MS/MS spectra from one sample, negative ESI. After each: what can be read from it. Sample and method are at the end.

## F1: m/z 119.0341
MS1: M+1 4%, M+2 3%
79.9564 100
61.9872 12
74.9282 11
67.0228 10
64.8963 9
Reads as inorganic or metal-containing ion. A better scan would help confirm this. It comes off at 411 s. CE 30.

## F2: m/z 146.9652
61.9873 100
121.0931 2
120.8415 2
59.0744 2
Reads as inorganic or metal-containing ion. It comes off at 415 s. CE 30.

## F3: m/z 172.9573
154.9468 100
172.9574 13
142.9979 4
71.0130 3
Reads as inorganic or metal-containing ion. It comes off at 415 s. CE 30.

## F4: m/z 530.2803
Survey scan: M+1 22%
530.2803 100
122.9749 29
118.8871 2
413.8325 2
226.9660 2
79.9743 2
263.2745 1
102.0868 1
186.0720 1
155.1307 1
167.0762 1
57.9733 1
Candidate ion formulas, none certain: C26H44NO8S-, score 0.11. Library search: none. It comes off at 416 s. CE 30.

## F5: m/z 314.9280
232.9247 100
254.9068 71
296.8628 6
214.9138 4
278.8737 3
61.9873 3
Reads as inorganic or metal-containing ion. It comes off at 414 s. CE 30.

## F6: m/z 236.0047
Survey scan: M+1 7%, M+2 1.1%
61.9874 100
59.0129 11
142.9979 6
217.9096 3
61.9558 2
Candidate ion formulas, none certain: C6H6NO9-, score 0.77; C7H10NO4S2-, score 0.23. If C6H6NO9-: main product ions: 142.9979 C5H3O5-, 59.0129 C2H3O2-. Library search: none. It comes off at 412 s. CE 30.

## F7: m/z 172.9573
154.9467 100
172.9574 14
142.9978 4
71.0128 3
Reads as inorganic or metal-containing ion. It comes off at 411 s. CE 30.

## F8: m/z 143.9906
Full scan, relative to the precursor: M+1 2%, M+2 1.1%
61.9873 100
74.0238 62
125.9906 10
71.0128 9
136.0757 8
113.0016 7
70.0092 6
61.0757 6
No confident formula. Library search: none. It comes off at 409 s. CE 30.

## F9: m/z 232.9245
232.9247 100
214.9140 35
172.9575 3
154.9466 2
Reads as inorganic or metal-containing ion. It comes off at 414 s. CE 30.

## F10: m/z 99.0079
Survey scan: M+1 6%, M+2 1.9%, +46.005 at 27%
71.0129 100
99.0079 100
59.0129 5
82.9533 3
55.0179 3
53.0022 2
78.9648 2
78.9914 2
Precursor loses CO to 71.0129. No confident formula. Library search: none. It comes off at 417 s. CE 30.

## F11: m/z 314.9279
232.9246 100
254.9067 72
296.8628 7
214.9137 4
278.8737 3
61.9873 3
Reads as inorganic or metal-containing ion. It comes off at 410 s. CE 30.

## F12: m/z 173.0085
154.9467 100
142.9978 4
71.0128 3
Composition C6H5O6-; not identified further. A better scan would help confirm this. Some main peaks are unassigned, so the spectrum may be mixed. The spectrum may be mixed. It comes off at 411 s. CE 30.

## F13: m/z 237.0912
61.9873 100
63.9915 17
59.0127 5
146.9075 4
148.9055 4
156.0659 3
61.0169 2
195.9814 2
Candidate ion formulas, none certain: C8H17N2O4S-, score 0.20. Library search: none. The spectrum may be mixed. It comes off at 409 s. CE 30.

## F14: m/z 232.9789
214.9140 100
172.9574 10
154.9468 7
Reads as inorganic or metal-containing ion. The spectrum may be mixed. It comes off at 416 s. CE 30.

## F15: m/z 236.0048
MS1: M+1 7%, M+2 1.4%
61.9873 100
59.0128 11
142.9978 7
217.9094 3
Candidate ion formulas, none certain: C6H6NO9-, score 0.90. If C6H6NO9-: peaks explained: 142.9978 C5H3O5-, 59.0128 C2H3O2-. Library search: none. It comes off at 416 s. CE 30.

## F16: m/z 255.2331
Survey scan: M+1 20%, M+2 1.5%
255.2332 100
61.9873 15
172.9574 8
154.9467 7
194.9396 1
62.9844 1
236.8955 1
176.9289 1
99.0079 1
Composition C16H31O2-; not identified further. A better scan would help confirm this. It comes off at 415 s. CE 30.

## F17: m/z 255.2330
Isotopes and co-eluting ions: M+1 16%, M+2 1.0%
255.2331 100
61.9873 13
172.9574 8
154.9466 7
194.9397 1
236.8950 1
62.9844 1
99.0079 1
Composition C16H31O2-; not identified further. A better scan would help confirm this. It comes off at 412 s. CE 30.

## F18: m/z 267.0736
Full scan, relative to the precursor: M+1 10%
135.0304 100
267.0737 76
Likely Inosine, O=c1nc[nH]c2c1ncn2C1OC(CO)C(O)C1O (C10H12N4O5, [M-H]-). Likely class: Purine nucleosides. It comes off at 416 s. CE 30.
Fragment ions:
267.0737: precursor
135.0304: C5H3N4O-
Ranked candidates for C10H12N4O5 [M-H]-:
Inosine, O=c1nc[nH]c2c1ncn2C1OC(CO)C(O)C1O, p=74%
Allopurinol riboside, OCC1OC(n2ncc3c(O)ncnc32)C(O)C1O, p=14%
2-(hydroxymethyl)-5-(2-hydroxypurin-9-yl)oxolane-3,4-diol, O=c1nc2c(c[nH]1)ncn2C1OC(CO)C(O)C1O, p=3%
none of these, p=9%

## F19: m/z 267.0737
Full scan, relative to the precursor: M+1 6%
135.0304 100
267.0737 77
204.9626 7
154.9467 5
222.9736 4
Likely Inosine, O=c1nc[nH]c2c1ncn2C1OC(CO)C(O)C1O (C10H12N4O5, [M-H]-). Likely class: Purine nucleosides. It comes off at 410 s. CE 30.
Fragment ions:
267.0737: precursor
135.0304: C5H3N4O-
Ranked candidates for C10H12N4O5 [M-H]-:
Inosine, O=c1nc[nH]c2c1ncn2C1OC(CO)C(O)C1O, p=84%
Allopurinol riboside, OCC1OC(n2ncc3c(O)ncnc32)C(O)C1O, p=6%
none of these, p=10%

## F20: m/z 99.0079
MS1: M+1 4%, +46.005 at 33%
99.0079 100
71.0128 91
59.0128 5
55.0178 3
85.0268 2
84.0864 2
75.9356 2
Precursor loses CO to 71.0128. No confident formula. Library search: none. It comes off at 413 s. CE 30.

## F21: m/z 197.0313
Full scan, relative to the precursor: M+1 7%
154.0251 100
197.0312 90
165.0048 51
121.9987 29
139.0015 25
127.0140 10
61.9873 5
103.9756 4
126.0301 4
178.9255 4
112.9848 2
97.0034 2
Ion C6H5N4O4-, likely [M-H]- of C6H6N4O4; structure open. It comes off at 409 s. CE 30.
Fragment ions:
197.0312: precursor
154.0251: C5H4N3O3-
139.0015: C4HN3O3-•
127.0140: C4H3N2O3-
121.9987: C4N3O2-

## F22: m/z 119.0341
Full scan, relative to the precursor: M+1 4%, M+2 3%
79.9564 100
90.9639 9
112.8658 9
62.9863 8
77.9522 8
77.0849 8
Reads as inorganic or metal-containing ion. A better scan would help confirm this. It comes off at 417 s. CE 30.

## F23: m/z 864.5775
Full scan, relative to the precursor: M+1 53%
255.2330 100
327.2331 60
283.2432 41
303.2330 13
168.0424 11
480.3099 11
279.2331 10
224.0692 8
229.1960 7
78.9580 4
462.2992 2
Composition C48H83NO10P-; not identified further. Likely class: Glycerophospholipids. It comes off at 410 s. CE 30.
Fragment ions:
480.3099: C30H42NO4-
229.1960: C17H25-
224.0692: C7H15NO5P-
168.0424: C4H11NO4P-
78.9580: O3P-

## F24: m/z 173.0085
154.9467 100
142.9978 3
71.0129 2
Composition C6H5O6-; not identified further. A better scan would help confirm this. Some main peaks are unassigned, so the spectrum may be mixed. The spectrum may be mixed. It comes off at 418 s. CE 30.

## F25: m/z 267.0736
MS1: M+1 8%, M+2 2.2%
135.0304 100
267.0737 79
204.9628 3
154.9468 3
Likely Inosine, O=c1nc[nH]c2c1ncn2C1OC(CO)C(O)C1O (C10H12N4O5, [M-H]-). Likely class: Purine nucleosides. It comes off at 413 s. CE 30.
Fragment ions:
267.0737: precursor
135.0304: C5H3N4O-
Ranked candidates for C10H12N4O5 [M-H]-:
Inosine, O=c1nc[nH]c2c1ncn2C1OC(CO)C(O)C1O, p=84%
Allopurinol riboside, OCC1OC(n2ncc3c(O)ncnc32)C(O)C1O, p=6%
none of these, p=10%

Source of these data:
Organism or sample type: Mus musculus
Instrument: Thermo Q Exactive HF-X Orbitrap
Sample: extract: acetonitrile/methanol/water 4/4/2; genotype: wild type; method: HILIC negative mode; material: Liver; treatment: fed (control)
Dataset: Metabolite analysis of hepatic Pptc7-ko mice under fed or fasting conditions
